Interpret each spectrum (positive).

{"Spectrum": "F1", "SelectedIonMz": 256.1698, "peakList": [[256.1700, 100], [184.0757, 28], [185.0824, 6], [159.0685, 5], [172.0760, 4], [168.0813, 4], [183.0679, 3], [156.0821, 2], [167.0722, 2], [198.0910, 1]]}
Ranked ion formulas (unconfirmed): C17H22NO+, score 0.87. If right, neutral C17H21NO, [M+H]+. Assuming C17H22NO+: fragment formulas: 198.0910 C13H12NO+, 184.0757 C12H10NO+, 172.0760 C11H10NO+, 168.0813 C12H10N+. Eluted at 14.0 min.

{"Spectrum": "F2", "SelectedIonMz": 203.0817, "peakList": [[185.0711, 100, "C11H9N2O+"], [203.0827, 59, "C11H11N2O2+ precursor"], [186.0739, 23], [103.0541, 13, "C8H7+"], [130.0643, 11, "C9H8N+"], [102.0455, 9], [55.0274, 9], [89.0387, 8, "C7H5+"], [84.9600, 8], [157.0744, 8]]}
Tentatively Vasicinone, O=c1c2ccccc2nc2n1CCC2O (C11H10N2O2, [M+H]+). A better scan would help confirm this. Eluted at 14.0 min.
Chance of each structure for C11H10N2O2 [M+H]+: Vasicinone, O=c1c2ccccc2nc2n1CCC2O: 0.54; something else: 0.46

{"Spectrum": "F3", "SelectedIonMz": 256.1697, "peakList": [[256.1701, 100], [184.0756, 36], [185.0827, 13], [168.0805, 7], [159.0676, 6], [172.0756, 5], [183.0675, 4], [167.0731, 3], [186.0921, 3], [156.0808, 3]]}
Small ions: 156.0808 C11H10N+. Eluted at 14.0 min.

{"Spectrum": "F4", "SelectedIonMz": 286.1807, "peakList": [[286.1805, 100, "C18H24NO2+ precursor"], [200.0713, 58, "C12H10NO2+"], [159.0683, 26, "C10H9NO+•"], [172.0761, 23, "C11H10NO+"], [184.0768, 12, "C12H10NO+"], [130.0648, 12, "C9H8N+"], [158.0610, 8, "C10H8NO+"], [174.0554, 8, "C10H8NO2+"], [145.0495, 7], [201.0779, 6, "C12H11NO2+•"]]}
Tentatively 1-hydroxy-2-(non-1-en-1-yl)quinolin-4-one, CCCCCCCC=Cc1cc(=O)c2ccccc2n1O (C18H23NO2, [M+H]+). Class: Quinolines and derivatives. Eluted at 14.0 min.
Chance of each structure for C18H23NO2 [M+H]+: 1-hydroxy-2-(non-1-en-1-yl)quinolin-4-one, CCCCCCCC=Cc1cc(=O)c2ccccc2n1O: 0.55; CCCCCC=CCc1c(C)c(O)c2ccccc2[n+]1[O-]: 0.08; something else: 0.37

{"Spectrum": "F5", "SelectedIonMz": 203.0824, "peakList": [[185.0719, 100, "C11H9N2O+"], [203.0805, 41, "C11H11N2O2+ precursor"], [102.0368, 18], [130.0404, 16, "C9H6O+•"], [77.0386, 13, "C6H5+ phenyl"], [54.0346, 10, "C3H4N+"], [186.0776, 10], [140.0485, 8], [82.0274, 7], [156.0686, 7]]}
[M+H]+ of C11H10N2O2, probably Vasicinone, O=c1c2ccccc2nc2n1CCC2O. A better scan would help confirm this. Eluted at 14.0 min.
Chance of each structure for C11H10N2O2 [M+H]+: Vasicinone, O=c1c2ccccc2nc2n1CCC2O: 0.74; something else: 0.26

{"Spectrum": "F6", "SelectedIonMz": 213.1026, "peakList": [[213.1033, 100, "C13H13N2O+ precursor"], [169.0753, 94, "C11H9N2+"], [170.0830, 69, "C11H10N2+•"], [198.0762, 16], [157.0468, 13], [155.0605, 12, "C10H7N2+"], [109.0388, 11, "C5H5N2O+"], [115.0537, 11, "C9H7+"], [94.0650, 10, "C6H8N+"], [168.0729, 9]]}
Likely formula C13H12N2O ([M+H]+, ion C13H13N2O+). A better scan would help confirm this. Eluted at 14.0 min.
Chance of each structure for C13H12N2O [M+H]+: Harmine, COc1ccc2c(c1)[nH]c1c(C)nccc12: 0.39; 6-Methoxyharman, COc1ccc2[nH]c3c(C)nccc3c2c1: 0.09; something else: 0.52

{"Spectrum": "F7", "SelectedIonMz": 258.1855, "peakList": [[258.1857, 100, "C17H24NO+ precursor"], [159.0680, 16, "C10H9NO+•"], [172.0761, 11, "C11H10NO+"], [130.0653, 5, "C9H8N+"], [158.0607, 3, "C10H8NO+"], [160.0719, 2], [120.0455, 2], [185.0810, 1], [173.0807, 1], [186.0885, 1]]}
Tentatively 2-n-octyl-4-hydroxyquinoline, CCCCCCCCc1cc(=O)c2ccccc2[nH]1 (C17H23NO, [M+H]+). Class: Quinolines and derivatives. Eluted at 14.0 min.
Chance of each structure for C17H23NO [M+H]+: 2-n-octyl-4-hydroxyquinoline, CCCCCCCCc1cc(=O)c2ccccc2[nH]1: 0.69; 2-(6-methylheptyl)-1H-quinolin-4-one, CC(C)CCCCCc1cc(=O)c2ccccc2[nH]1: 0.03; something else: 0.28

{"Spectrum": "F8", "SelectedIonMz": 203.0821, "peakList": [[185.0712, 100, "C11H9N2O+"], [203.0822, 43, "C11H11N2O2+ precursor"], [77.0370, 12], [130.0639, 10], [119.0681, 5], [186.0738, 5], [155.0602, 4, "C10H7N2+"], [157.9619, 3], [117.0557, 3], [140.0491, 3]]}
[M+H]+ of C11H10N2O2, probably Vasicinone, O=c1c2ccccc2nc2n1CCC2O. Class: Diazanaphthalenes. A better scan would help confirm this. Eluted at 14.0 min.
Chance of each structure for C11H10N2O2 [M+H]+: Vasicinone, O=c1c2ccccc2nc2n1CCC2O: 0.83; something else: 0.17

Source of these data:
Species: Pseudomonas aeruginosa
MS platform: timsTOF Pro
Run details: material: bacterial cell pellet; medium: LB medium; time: grown to OD600 about 2; extract: methanol; method: reversed-phase C18 LC-MS, ESI positive, timsTOF Pro; strain: isolate F2030
Dataset: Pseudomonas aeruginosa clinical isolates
